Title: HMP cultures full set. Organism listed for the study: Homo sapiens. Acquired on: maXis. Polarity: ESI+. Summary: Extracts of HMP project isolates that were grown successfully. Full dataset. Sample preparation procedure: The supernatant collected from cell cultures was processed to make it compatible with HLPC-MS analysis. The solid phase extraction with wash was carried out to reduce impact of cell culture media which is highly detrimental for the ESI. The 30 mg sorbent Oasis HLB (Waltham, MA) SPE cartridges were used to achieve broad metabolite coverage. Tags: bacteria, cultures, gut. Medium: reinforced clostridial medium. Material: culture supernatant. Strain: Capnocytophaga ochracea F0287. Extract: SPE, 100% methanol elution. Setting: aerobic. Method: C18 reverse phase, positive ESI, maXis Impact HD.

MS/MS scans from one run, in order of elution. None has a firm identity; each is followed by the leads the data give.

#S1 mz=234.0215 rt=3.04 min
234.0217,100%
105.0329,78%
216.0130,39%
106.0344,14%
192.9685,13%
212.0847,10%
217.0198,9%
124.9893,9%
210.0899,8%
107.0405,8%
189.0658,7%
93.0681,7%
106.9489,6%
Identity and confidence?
Ion formula probably C11H8NO3S+. The call may need more than this one scan.

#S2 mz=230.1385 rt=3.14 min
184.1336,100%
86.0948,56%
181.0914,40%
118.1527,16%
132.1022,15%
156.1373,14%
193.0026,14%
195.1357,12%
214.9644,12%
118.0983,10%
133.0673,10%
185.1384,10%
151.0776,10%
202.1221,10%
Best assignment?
C11H20NO4+; most likely C11H19NO4 as [M+H]+. No structure assigned. Much of the strong signal is not assigned to this ion.

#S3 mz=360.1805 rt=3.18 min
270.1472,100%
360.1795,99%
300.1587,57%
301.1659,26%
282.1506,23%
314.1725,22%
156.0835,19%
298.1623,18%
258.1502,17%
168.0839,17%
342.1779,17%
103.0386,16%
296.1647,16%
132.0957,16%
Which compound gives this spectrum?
Ion formula probably C20H26NO5+.
Peak assignments: 103.0386 C4H7O3+; 270.1472 C17H20NO2+ loss of C3H6O3; 296.1647 C19H22NO2+ loss of CH2O2 + H2O; 300.1587 C18H22NO3+ loss of C2H4O2; 301.1659 C18H23NO3+•; 314.1725 C19H24NO3+ loss of CH2O2; 360.1795 C20H26NO5+ precursor

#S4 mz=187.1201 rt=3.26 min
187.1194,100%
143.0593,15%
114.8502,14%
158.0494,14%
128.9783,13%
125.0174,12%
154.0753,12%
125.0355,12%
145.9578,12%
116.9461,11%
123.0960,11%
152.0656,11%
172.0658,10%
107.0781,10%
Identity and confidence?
The ion is C10H16N2Na+. This ion alone may not settle the call. Much of the strong signal is not assigned to this ion.

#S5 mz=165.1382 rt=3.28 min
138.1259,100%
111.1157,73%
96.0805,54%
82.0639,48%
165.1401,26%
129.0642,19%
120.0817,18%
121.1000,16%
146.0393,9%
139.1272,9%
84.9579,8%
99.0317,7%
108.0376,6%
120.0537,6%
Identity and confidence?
C10H17N2+; most likely C10H16N2 as [M+H]+. No structure assigned. This scan alone may not settle the call.
Peak assignments: 82.0639 C5H8N+ loss of C5H9N; 96.0805 C6H10N+ loss of C4H7N; 111.1157 C8H15+ loss of C2H2N2; 121.1000 C9H13+ loss of CH4N2

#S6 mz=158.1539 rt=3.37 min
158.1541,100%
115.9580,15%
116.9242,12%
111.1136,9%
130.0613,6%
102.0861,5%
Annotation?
Ion formula probably C9H20NO+.

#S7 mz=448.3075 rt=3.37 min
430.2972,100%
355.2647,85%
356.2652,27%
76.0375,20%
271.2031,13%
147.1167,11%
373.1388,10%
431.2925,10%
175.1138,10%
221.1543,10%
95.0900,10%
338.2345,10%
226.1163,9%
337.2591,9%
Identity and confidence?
Ion formula probably C26H42NO5+. Class: Steroids and steroid derivatives.
Peak assignments: 147.1167 C11H15+; 221.1543 C14H21O2+; 271.2031 C19H27O+; 355.2647 C24H35O2+ loss of C2H7NO3; 430.2972 C26H40NO4+ loss of H2O

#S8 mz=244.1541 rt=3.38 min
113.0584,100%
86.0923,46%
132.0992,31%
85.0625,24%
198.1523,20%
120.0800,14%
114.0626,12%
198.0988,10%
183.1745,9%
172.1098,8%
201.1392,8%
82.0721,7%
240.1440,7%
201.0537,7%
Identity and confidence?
The ion is C12H22NO4+. This scan alone may not settle the call.

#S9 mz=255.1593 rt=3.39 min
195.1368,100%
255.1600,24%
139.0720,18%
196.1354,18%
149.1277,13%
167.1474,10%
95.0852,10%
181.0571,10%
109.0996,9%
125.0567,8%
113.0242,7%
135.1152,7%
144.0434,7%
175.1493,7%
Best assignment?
C14H23O4+; most likely C14H22O4 as [M+H]+. No structure assigned.
Peak assignments: 95.0852 C7H11+; 113.0242 C5H5O3+; 135.1152 C10H15+; 195.1368 C12H19O2+ loss of C2H4O2; 255.1600 C14H23O4+ precursor

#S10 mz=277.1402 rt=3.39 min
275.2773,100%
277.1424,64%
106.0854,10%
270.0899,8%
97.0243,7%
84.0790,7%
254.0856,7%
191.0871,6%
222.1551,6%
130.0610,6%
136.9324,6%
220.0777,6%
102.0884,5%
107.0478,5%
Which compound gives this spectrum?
Ion formula probably C14H22NaO4+. This ion alone may not settle the call. Much of the strong signal is not assigned to this ion.

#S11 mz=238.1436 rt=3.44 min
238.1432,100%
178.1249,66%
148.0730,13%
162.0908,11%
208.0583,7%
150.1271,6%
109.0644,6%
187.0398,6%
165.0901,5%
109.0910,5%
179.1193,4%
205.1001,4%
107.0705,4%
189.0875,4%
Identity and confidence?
The ion is C13H20NO3+. This scan alone may not settle the call.

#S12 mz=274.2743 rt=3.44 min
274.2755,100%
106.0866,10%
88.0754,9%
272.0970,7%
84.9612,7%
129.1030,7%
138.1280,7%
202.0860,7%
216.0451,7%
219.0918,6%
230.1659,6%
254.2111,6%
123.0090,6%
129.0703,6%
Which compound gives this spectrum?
The ion is C16H36NO2+.

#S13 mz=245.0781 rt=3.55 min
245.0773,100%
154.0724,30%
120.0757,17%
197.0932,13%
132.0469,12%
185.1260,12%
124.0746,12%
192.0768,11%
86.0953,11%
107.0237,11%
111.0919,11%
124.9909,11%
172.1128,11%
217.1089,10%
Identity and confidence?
By mass alone: 111.0919 C6H11N2+, 86.0953 C5H12N+. Possible markers: 86.0953 (leucine or isoleucine immonium).

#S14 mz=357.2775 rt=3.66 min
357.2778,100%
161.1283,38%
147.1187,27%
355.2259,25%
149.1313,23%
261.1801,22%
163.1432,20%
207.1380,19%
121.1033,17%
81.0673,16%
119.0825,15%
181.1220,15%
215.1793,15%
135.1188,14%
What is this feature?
Ion formula probably C24H37O2+. Much of the strong signal is not assigned to this ion.

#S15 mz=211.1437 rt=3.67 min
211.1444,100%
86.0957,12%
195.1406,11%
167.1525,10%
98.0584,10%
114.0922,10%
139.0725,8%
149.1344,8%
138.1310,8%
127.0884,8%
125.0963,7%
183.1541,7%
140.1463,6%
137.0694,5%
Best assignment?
Tentatively Cyclo(proline-leucine), CC(C)CC1NC(=O)C2CCCN2C1=O or a related isomer (C11H18N2O2, [M+H]+).

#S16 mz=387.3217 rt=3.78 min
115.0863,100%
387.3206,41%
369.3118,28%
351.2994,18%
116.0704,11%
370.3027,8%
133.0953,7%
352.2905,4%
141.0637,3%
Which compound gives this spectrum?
Tentatively 3-hydroxyhexadecanoyl ornithine, CCCCCCCCCCCCCC(O)CC(=O)NC(CCCN)C(=O)O or a related isomer (C21H42N2O4, [M+H]+). Class: Carboxylic acids and derivatives.
Peak assignments: 115.0863 C5H11N2O+; 116.0704 C5H10NO2+; 351.2994 C21H39N2O2+ loss of 2 H2O; 369.3118 C21H41N2O3+ loss of H2O; 387.3206 C21H43N2O4+ precursor
Chance of each structure for C21H42N2O4 [M+H]+: 3-hydroxyhexadecanoyl ornithine, CCCCCCCCCCCCCC(O)CC(=O)NC(CCCN)C(=O)O (61%); not listed (39%)

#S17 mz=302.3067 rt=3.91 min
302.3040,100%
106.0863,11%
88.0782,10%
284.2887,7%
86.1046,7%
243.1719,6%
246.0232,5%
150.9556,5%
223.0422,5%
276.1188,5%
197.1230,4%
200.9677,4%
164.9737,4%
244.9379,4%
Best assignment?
Ion formula probably C18H40NO2+.

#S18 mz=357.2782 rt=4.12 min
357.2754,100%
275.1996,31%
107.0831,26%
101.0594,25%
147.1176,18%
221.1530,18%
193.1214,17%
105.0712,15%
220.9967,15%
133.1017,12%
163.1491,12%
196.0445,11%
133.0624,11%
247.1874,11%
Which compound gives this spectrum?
Ion formula probably C24H37O2+.

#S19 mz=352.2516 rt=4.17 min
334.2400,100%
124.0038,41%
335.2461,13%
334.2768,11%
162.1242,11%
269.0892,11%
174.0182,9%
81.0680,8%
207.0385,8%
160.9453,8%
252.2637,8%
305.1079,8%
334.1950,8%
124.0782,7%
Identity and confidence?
C17H38NO4S+; most likely C17H37NO4S as [M+H]+. No structure assigned. Class: Organic sulfonic acids and derivatives.
Peak assignments: 334.2400 C17H36NO3S+ loss of H2O
Chance of each structure for C17H37NO4S [M+H]+: Capnine, CC(C)CCCCCCCCCCCC(O)C(N)CS(=O)(=O)O (38%); not listed (62%)

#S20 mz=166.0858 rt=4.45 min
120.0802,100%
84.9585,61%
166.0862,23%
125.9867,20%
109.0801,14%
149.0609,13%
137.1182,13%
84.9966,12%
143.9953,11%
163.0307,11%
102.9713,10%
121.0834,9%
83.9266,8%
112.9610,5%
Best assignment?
The ion is C9H12NO2+. This scan alone may not settle the call.

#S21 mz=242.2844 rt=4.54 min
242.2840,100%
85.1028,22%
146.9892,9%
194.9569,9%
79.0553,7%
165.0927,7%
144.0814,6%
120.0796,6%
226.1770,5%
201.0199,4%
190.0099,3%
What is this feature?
Ion formula probably C16H36N+.

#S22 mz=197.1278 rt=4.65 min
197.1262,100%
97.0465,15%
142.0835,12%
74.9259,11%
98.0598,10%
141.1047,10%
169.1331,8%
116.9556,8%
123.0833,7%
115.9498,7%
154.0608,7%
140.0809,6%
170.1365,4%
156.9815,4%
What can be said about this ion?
Ion formula probably C10H17N2O2+. This scan alone may not settle the call.

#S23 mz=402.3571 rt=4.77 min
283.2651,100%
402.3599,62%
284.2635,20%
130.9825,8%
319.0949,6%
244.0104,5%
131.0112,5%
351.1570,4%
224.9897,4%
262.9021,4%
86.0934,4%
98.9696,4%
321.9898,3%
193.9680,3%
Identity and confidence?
The ion is C23H48NO4+. This scan alone may not settle the call.

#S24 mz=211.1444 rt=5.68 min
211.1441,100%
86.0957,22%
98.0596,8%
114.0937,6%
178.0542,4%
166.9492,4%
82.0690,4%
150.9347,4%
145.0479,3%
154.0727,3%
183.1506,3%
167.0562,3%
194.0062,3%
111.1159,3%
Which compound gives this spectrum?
C11H19N2O2+; most likely C11H18N2O2 as [M+H]+. No structure assigned.

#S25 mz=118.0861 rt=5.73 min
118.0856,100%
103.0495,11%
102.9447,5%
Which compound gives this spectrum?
Ion formula probably C5H12NO2+. This scan alone may not settle the call.

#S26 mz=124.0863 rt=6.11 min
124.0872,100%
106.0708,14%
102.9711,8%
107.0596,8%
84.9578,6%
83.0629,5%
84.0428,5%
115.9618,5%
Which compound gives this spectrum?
The ion is C6H10N3+.

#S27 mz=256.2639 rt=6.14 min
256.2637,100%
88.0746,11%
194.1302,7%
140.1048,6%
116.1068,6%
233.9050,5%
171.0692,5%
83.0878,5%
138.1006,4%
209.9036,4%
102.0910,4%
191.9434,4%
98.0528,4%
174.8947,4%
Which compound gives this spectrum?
C16H34NO+; most likely C16H33NO as [M+H]+. No structure assigned.

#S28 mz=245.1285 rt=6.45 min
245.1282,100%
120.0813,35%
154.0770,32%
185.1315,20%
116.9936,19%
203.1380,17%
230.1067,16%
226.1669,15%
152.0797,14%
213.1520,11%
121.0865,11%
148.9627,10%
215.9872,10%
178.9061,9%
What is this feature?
C14H17N2O2+; most likely C14H16N2O2 as [M+H]+. No structure assigned.

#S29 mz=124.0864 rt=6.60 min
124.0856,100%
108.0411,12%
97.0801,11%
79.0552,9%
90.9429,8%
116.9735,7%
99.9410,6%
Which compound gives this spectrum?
The ion is C6H10N3+. This scan alone may not settle the call.
